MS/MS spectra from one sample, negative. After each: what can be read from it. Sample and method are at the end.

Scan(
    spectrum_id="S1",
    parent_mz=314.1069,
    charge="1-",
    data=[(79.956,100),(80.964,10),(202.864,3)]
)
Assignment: Best ion formula, uncertain: C14H20NO5S-. A better scan would help confirm this. Retention time: 3.2 min. Energy setting: 60.

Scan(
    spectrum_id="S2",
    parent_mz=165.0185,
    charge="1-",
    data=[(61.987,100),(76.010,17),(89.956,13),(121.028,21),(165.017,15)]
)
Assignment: Likely inorganic or metal-containing ion. Estimated probability 0.65. Retention time: 3.2 min. Energy setting: 60.

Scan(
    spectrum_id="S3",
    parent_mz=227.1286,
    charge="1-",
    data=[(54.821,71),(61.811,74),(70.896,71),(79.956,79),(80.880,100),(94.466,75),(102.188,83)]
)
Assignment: Best ion formula, uncertain: C12H19O4-. Another ion of the same compound would help confirm this. Much of the strong signal is not assigned to this ion. Retention time: 3.2 min. Energy setting: 60.

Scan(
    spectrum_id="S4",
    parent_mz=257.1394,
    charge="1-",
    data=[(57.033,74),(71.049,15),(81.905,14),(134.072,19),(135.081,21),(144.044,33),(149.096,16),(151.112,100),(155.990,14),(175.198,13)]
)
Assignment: Best ion formula, uncertain: C13H21O5-. Retention time: 3.3 min. Energy setting: 60.

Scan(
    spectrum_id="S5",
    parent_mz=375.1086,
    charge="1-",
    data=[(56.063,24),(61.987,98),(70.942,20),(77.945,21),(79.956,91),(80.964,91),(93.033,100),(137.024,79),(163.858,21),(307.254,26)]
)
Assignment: Best ion formula, uncertain: C19H19O8-. Another ion of the same compound would help confirm this. Much of the strong signal is not assigned to this ion. Retention time: 3.3 min. Energy setting: 60.

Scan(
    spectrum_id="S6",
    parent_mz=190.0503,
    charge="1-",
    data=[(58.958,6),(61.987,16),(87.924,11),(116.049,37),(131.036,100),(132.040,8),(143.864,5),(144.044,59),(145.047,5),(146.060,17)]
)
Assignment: Composition C10H8NO3-; not identified further. Retention time: 3.3 min. Energy setting: 60.

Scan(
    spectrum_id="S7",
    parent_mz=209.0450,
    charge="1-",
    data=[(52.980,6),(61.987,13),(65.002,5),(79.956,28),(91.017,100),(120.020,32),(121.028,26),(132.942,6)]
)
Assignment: Best ion formula, uncertain: C10H9O5-. Retention time: 3.3 min. Energy setting: 60.

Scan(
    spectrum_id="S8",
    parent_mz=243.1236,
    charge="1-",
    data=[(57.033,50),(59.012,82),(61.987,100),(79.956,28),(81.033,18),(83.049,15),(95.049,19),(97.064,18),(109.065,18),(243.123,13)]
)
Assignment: Best ion formula, uncertain: C12H19O5-. A better scan would help confirm this. Much of the strong signal is not assigned to this ion. Retention time: 3.4 min. Energy setting: 60.

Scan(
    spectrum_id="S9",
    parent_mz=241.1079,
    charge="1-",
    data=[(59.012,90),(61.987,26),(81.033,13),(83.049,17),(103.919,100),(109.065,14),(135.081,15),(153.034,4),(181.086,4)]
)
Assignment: Likely inorganic or metal-containing ion. A better scan would help confirm this. Estimated probability 0.78. Retention time: 3.4 min. Energy setting: 60.

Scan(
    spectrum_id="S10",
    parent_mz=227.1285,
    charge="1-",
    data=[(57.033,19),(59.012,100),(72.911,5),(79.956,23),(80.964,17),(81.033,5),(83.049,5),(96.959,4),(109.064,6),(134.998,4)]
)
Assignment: Best ion formula, uncertain: C12H19O4-. Retention time: 3.4 min. Energy setting: 60.

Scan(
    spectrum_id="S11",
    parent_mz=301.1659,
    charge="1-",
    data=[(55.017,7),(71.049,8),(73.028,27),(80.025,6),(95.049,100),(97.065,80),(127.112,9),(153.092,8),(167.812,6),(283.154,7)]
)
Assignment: C15H25O6-; most likely C15H26O6 as [M-H]-. No structure assigned. Retention time: 3.4 min. Energy setting: 60.

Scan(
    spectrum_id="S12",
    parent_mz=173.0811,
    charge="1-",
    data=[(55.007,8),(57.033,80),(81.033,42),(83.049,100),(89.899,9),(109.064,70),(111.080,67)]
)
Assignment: C8H13O4-; most likely C8H14O4 as [M-H]-. No structure assigned. Retention time: 3.4 min. Energy setting: 60.

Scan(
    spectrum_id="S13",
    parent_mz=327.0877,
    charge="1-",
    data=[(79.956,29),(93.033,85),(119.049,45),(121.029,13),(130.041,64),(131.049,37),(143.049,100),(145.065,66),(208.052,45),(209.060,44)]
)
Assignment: C18H15O6-; most likely C18H16O6 as [M-H]-. No structure assigned. Retention time: 3.4 min. Energy setting: 60.

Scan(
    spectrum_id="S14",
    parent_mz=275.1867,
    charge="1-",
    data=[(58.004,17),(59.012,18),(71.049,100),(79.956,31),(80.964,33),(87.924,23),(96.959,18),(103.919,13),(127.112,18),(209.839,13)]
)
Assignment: Best ion formula, uncertain: C14H27O5-. A better scan would help confirm this. Much of the strong signal is not assigned to this ion. Retention time: 3.4 min. Energy setting: 60.

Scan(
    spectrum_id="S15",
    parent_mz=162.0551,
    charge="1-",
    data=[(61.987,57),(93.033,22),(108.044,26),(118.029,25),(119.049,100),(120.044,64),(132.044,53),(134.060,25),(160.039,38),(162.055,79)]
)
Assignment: Precursor loses CO to 134.060, CH2O to 132.044, C2H2O to 120.044, HNCO to 119.049. Formula: undetermined. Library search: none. Retention time: 3.5 min. Energy setting: 60.

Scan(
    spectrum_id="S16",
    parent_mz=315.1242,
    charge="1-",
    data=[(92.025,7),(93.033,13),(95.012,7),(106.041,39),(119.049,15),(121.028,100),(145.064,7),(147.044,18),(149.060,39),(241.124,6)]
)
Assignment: Best ion formula, uncertain: C18H19O5-. Retention time: 3.5 min. Energy setting: 60.

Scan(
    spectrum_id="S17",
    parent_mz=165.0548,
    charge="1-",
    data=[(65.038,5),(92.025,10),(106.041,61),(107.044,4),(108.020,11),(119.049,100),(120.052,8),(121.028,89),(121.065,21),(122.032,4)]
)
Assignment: Composition C9H9O3-; not identified further. Retention time: 3.5 min. Energy setting: 60.

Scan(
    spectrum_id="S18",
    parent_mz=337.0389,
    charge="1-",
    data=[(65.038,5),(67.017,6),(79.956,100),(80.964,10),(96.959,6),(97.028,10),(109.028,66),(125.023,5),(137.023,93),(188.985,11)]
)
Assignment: C15H13O7S-; most likely C15H14O7S as [M-H]-. No structure assigned. Retention time: 3.5 min. Energy setting: 60.

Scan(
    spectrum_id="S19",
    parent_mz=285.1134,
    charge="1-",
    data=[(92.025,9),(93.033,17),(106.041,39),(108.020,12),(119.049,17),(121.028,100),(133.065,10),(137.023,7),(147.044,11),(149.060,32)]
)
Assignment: Best ion formula, uncertain: C17H17O4-. Retention time: 3.5 min. Energy setting: 60.

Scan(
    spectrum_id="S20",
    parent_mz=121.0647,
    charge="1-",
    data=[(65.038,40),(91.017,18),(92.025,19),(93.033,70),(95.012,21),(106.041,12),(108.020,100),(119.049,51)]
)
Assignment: Precursor loses C2H4 to 93.033. Fragments with one fitting formula: 106.041 C5H4N3-. Formula: undetermined. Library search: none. Retention time: 3.5 min. Energy setting: 60.

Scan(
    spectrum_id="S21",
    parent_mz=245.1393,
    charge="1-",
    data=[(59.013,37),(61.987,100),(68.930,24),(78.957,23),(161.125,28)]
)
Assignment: Best ion formula, uncertain: C12H21O5-. Much of the strong signal is not assigned to this ion. Retention time: 3.5 min. Energy setting: 60.

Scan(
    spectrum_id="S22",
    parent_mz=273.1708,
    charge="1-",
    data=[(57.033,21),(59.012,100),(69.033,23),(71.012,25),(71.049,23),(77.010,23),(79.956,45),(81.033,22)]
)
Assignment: Best ion formula, uncertain: C14H25O5-. A better scan would help confirm this. Much of the strong signal is not assigned to this ion. Retention time: 3.5 min. Energy setting: 60.

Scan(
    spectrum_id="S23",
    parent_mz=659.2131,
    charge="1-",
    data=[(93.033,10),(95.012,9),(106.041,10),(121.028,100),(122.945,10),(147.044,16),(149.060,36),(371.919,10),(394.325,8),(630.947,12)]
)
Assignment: Best ion formula, uncertain: C36H35O12-. A better scan would help confirm this. Retention time: 3.5 min. Energy setting: 60.

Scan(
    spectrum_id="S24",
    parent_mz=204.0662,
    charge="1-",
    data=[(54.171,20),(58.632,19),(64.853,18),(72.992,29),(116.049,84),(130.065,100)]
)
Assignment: Best ion formula, uncertain: C11H10NO3-. A better scan would help confirm this. Retention time: 3.6 min. Energy setting: 60.

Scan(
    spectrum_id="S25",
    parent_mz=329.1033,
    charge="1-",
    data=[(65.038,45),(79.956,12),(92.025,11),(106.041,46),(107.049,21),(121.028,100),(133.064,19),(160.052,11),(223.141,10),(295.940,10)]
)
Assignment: Best ion formula, uncertain: C18H17O6-. Retention time: 3.6 min. Energy setting: 60.

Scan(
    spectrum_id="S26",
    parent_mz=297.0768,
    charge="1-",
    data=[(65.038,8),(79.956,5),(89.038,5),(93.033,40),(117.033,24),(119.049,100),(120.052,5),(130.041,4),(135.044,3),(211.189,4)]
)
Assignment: Best ion formula, uncertain: C17H13O5-. Another ion of the same compound would help confirm this. Retention time: 3.7 min. Energy setting: 60.

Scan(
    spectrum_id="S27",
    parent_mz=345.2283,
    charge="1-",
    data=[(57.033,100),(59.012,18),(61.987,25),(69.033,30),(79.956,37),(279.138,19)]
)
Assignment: Best ion formula, uncertain: C18H33O6-. A better scan would help confirm this. Much of the strong signal is not assigned to this ion. Retention time: 3.7 min. Energy setting: 60.

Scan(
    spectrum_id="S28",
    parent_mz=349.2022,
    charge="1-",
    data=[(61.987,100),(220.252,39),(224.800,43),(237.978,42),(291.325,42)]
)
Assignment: Best ion formula, uncertain: C20H29O5-. Much of the strong signal is not assigned to this ion. Retention time: 3.7 min. Energy setting: 60.

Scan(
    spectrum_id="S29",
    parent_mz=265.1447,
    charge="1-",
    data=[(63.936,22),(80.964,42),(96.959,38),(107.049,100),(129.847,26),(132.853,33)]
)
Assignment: Best ion formula, uncertain: C15H21O4-. Much of the strong signal is not assigned to this ion. Retention time: 3.7 min. Energy setting: 60.

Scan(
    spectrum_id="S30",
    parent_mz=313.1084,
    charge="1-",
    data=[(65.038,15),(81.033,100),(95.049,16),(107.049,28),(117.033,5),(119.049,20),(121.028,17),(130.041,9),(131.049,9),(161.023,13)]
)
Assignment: Composition C18H17O5-; not identified further. Retention time: 3.8 min. Energy setting: 60.

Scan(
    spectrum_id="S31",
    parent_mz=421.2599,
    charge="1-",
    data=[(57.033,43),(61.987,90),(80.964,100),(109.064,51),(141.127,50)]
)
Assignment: Best ion formula, uncertain: C24H37O6-. A better scan would help confirm this. Much of the strong signal is not assigned to this ion. Retention time: 3.8 min. Energy setting: 60.

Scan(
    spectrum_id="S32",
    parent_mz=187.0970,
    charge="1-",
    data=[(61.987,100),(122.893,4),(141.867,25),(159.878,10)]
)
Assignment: Best ion formula, uncertain: C9H15O4-. A better scan would help confirm this. Much of the strong signal is not assigned to this ion. The spectrum may be mixed. Retention time: 3.8 min. Energy setting: 60.

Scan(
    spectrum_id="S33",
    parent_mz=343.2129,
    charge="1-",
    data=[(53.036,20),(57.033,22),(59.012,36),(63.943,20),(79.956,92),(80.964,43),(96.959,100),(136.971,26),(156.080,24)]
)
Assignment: Best ion formula, uncertain: C18H31O6-. Much of the strong signal is not assigned to this ion. Retention time: 3.8 min. Energy setting: 60.

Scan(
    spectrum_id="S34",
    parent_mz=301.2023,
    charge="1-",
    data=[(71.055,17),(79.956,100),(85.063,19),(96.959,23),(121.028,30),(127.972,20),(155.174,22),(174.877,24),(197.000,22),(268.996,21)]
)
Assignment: Best ion formula, uncertain: C16H29O5-. Much of the strong signal is not assigned to this ion. Retention time: 3.8 min. Energy setting: 60.

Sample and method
Organism: Rattus norvegicus
Mass spectrometer: Thermo Q Exactive Orbitrap
Treatment: normal saline (control)
Material: feces
Health: healthy control
Sample: duration: 2 weeks; concentration: 0.90%; chromatography: Reversed phase; ACQUITY UPLC HSS T3 (100 x 2.1mm, 1.8um)
Dataset: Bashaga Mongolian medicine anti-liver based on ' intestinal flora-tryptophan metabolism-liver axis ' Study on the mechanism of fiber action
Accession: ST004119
